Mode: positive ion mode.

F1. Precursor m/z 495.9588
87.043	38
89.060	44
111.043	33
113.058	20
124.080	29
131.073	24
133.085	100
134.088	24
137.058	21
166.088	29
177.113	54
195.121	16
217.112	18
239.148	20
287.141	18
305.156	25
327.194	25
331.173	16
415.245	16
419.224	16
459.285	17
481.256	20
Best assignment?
Small ions: 89.060 C4H9O2+, 87.043 C4H7O2+. Possible markers: 89.060 (polyethylene glycol unit). RT 249 s.

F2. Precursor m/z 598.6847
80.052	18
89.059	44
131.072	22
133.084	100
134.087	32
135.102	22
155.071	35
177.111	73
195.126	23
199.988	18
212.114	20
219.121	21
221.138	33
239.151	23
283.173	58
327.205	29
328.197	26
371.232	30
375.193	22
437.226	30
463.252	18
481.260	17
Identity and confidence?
Small ions: 135.102 C6H15O3+, 89.059 C4H9O2+. Possible markers: 89.059 (polyethylene glycol unit). RT 257 s.

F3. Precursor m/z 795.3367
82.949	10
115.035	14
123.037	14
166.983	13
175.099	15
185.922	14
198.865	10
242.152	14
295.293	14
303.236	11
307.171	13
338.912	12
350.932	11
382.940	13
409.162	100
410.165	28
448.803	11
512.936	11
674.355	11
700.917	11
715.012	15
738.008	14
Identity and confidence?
Ion formula probably C44H52NaO12+. This ion alone may not settle the call. Much of the strong signal is not assigned to this ion. RT 339 s.

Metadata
Species named by the depositors: Homo sapiens
Mass spectrometer: maXis
Preparation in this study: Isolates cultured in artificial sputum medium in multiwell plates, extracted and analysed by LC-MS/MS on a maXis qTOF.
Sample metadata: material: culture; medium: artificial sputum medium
Data set: CF Strains ASM Media
